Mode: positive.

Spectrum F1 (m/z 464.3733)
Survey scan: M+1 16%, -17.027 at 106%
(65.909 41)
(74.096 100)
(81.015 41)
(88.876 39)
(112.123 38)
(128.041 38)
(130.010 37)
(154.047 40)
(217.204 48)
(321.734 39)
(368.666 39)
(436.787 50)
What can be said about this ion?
Ion formula probably C28H50NO4+. A better scan would help confirm this. Much of the strong signal is not assigned to this ion. Eluted at 1539 s. Collision energy 21.

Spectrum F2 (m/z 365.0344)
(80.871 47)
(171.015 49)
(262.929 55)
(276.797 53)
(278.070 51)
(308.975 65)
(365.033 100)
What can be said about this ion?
Likely inorganic or metal-containing ion. Estimated probability 0.65. Eluted at 1542 s. Collision energy 21.

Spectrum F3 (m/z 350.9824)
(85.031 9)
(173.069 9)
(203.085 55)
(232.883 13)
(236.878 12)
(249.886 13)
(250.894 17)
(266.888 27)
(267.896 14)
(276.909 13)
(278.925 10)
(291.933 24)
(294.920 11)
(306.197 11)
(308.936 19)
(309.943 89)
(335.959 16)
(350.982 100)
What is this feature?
Likely inorganic or metal-containing ion. Estimated probability 0.80. Eluted at 1540 s. Collision energy 21.

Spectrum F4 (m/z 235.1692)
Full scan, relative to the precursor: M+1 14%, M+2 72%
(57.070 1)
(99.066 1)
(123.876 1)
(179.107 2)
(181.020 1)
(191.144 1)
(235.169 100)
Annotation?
Ion C15H23O2+, likely [M+H]+ of C15H22O2; structure open. Estimated probability 0.74. Eluted at 1542 s. Collision energy 21.
Fragment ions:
57.070 C4H9+
179.107 C11H15O2+
191.144 C13H19O+
235.169 precursor
Candidates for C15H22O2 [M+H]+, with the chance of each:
3,5-Ditert-butyl-4-hydroxybenzaldehyde, CC(C)(C)c1cc(C=O)cc(C(C)(C)C)c1O: 35%
3,5-Di-tert-butylsalicylaldehyde, CC(C)(C)c1cc(C=O)c(O)c(C(C)(C)C)c1: 8%
other: 57%

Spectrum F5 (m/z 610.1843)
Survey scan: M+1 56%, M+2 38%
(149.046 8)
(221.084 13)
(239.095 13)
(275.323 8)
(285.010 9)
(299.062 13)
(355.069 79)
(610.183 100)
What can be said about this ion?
Likely siloxane background ion. Estimated probability 0.95. Eluted at 1542 s. Collision energy 21.

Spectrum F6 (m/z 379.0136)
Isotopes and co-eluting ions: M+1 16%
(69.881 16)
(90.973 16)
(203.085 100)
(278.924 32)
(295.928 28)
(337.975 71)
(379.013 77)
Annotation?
Likely inorganic or metal-containing ion. A better scan would help confirm this. Estimated probability 0.78. Eluted at 1541 s. Collision energy 21.

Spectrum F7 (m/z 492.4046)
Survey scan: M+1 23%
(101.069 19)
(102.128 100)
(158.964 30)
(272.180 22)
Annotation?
Tentatively CCCCCCNC(=O)CCC(C)C1CCC2C3C(O)CC4CC(O)CCC4(C)C3CC(O)C12C or a related isomer (C30H53NO4, [M+H]+). A better scan would help confirm this. Estimated probability 0.67. Eluted at 1540 s. Collision energy 21.
Fragment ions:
102.128 C6H16N+
Candidates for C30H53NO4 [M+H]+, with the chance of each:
CCCCCCNC(=O)CCC(C)C1CCC2C3C(O)CC4CC(O)CCC4(C)C3CC(O)C12C: 36%
CCCCCCNC(=O)CCC(C)C1CCC2C3C(O)C(O)C4CC(O)CCC4(C)C3CCC12C (in silico): 5%
other: 59%

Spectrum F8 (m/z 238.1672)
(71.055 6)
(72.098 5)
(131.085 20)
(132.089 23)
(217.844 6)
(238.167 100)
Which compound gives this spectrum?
The ion is C18H21+. What was isolated is the M+1 isotope of that ion. Eluted at 1540 s. Collision energy 21.

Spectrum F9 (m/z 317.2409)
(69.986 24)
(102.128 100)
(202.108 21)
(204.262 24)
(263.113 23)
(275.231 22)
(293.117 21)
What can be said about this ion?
Losses from the precursor: C2H2O to 275.231. Eluted at 1536 s. Collision energy 21.

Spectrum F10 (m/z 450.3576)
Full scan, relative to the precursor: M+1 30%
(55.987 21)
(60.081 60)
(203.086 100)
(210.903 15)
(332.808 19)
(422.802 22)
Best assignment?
Ion formula probably C27H48NO4+. A better scan would help confirm this. Eluted at 1538 s. Collision energy 21.

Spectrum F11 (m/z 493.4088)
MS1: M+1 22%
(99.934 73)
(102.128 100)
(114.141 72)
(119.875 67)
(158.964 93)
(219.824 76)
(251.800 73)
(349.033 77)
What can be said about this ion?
Ion formula probably C30H54NO4+. What was isolated is the M+1 isotope of that ion. Eluted at 1542 s. Collision energy 21.

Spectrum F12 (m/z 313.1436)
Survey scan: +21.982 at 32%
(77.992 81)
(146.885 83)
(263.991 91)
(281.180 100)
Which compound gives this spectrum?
Ion formula probably C19H21O4+. A better scan would help confirm this. Much of the strong signal is not assigned to this ion. Eluted at 1539 s. Collision energy 21.

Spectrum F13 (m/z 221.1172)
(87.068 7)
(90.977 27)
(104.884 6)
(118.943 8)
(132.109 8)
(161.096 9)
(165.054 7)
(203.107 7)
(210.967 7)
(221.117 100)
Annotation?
Ion formula probably C13H17O3+. A better scan would help confirm this. Eluted at 1539 s. Collision energy 21.

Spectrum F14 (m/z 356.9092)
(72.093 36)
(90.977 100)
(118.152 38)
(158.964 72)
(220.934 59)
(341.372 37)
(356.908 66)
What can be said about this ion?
Likely inorganic or metal-containing ion. Estimated probability 0.80. Eluted at 1536 s. Collision energy 21.

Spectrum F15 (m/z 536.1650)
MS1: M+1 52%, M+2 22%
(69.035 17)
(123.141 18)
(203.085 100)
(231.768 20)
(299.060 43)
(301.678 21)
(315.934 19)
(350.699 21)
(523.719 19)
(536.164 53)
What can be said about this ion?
Likely siloxane background ion. A better scan would help confirm this. Estimated probability 0.93. Eluted at 1542 s. Collision energy 21.

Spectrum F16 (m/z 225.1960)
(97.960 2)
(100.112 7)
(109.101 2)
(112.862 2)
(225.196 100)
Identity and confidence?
Ion C13H25N2O+, likely [M+H]+ of C13H24N2O; structure open. Estimated probability 0.78. Eluted at 1537 s. Collision energy 21.
Fragment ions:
100.112 C6H14N+
109.101 C8H13+
225.196 precursor
Candidates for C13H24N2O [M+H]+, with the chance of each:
Dicyclohexylurea, O=C(NC1CCCCC1)NC1CCCCC1: 36%
other: 64%

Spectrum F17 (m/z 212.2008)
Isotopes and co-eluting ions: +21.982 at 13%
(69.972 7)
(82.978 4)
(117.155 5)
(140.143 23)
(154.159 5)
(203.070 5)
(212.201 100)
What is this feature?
Ion formula probably C13H26NO+. Estimated probability 0.81. Eluted at 1538 s. Collision energy 21.
Fragment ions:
140.143 C9H18N+
154.159 C10H20N+
212.201 precursor

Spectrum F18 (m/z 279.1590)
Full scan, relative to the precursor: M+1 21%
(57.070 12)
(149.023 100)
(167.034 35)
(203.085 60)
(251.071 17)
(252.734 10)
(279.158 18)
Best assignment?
[M+H]+ of C16H22O4; best candidate, uncertain: MEHP, CCCCC(CC)COC(=O)c1ccccc1C(=O)O. Class: Benzene and substituted derivatives. Estimated probability 0.63. Eluted at 1539 s. Collision energy 21.
Fragment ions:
57.070 C4H9+
149.023 C8H5O3+
167.034 C8H7O4+
279.158 precursor
Candidates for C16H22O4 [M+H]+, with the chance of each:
MEHP, CCCCC(CC)COC(=O)c1ccccc1C(=O)O: 63%
Octyl hydrogen phthalate, CCCCCCCCOC(=O)c1ccccc1C(=O)O: 4%
other: 33%

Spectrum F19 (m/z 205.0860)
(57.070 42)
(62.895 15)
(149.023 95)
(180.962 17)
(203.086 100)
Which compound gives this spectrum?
Ion formula probably C12H13O3+. Estimated probability 0.60. The spectrum may be mixed. Eluted at 1540 s. Collision energy 21.
Fragment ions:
57.070 C4H9+
149.023 C8H5O3+
Candidates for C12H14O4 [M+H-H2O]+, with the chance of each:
Diethyl phthalate, CCOC(=O)c1ccccc1C(=O)OCC: 30%
Monobutyl phthalate, CCCCOC(=O)c1ccccc1C(=O)O: 4%
other: 66%

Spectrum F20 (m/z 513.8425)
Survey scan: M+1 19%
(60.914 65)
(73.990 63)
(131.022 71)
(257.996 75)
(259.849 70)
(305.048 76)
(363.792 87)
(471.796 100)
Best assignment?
Likely inorganic or metal-containing ion. A better scan would help confirm this. Estimated probability 0.78. Eluted at 1541 s. Collision energy 21.

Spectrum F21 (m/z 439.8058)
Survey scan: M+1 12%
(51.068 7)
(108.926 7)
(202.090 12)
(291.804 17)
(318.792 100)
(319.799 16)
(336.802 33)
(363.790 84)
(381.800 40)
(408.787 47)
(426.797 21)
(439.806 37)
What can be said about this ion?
Likely inorganic or metal-containing ion. Estimated probability 0.80. Eluted at 1537 s. Collision energy 21.

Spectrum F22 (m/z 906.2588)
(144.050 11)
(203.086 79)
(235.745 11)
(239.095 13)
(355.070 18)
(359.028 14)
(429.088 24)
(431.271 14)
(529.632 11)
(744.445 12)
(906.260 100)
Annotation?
Likely siloxane background ion. Estimated probability 0.95. Eluted at 1539 s. Collision energy 21.

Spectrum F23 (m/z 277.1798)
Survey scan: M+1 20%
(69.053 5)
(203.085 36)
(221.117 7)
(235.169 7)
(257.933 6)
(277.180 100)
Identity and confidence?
The ion is C17H25O3+. A better scan would help confirm this. Eluted at 1539 s. Collision energy 21.

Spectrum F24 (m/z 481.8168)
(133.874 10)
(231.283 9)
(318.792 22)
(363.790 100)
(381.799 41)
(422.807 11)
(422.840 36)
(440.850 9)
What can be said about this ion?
Likely inorganic or metal-containing ion. Estimated probability 0.80. The spectrum may be mixed. Eluted at 1537 s. Collision energy 21.

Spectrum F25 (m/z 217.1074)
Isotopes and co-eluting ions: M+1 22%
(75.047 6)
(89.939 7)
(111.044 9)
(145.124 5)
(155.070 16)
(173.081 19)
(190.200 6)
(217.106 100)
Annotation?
Ion formula probably C10H17O5+. A better scan would help confirm this. Estimated probability 0.82. Eluted at 1542 s. Collision energy 21.
Fragment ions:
111.044 C6H7O2+
155.070 C8H11O3+
173.081 C8H13O4+
217.106 precursor
Candidates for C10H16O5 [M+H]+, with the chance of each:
CC1OC2OC(C)C3OC(C)OC3C2O1: 19%
other: 81%

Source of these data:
Source: Homo sapiens; human cytomegalovirus
Acquired on: Thermo Orbitrap Exploris 240
Preparation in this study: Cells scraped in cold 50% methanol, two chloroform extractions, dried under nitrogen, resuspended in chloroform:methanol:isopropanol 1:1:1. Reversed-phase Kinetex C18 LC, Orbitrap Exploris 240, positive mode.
Material: cultured primary fibroblast cells
Time: 72 hours post infection
Treatment: HCMV infection with vehicle (water)
Strain: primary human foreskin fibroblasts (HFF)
Method: positive mode, reversed phase C18
Project: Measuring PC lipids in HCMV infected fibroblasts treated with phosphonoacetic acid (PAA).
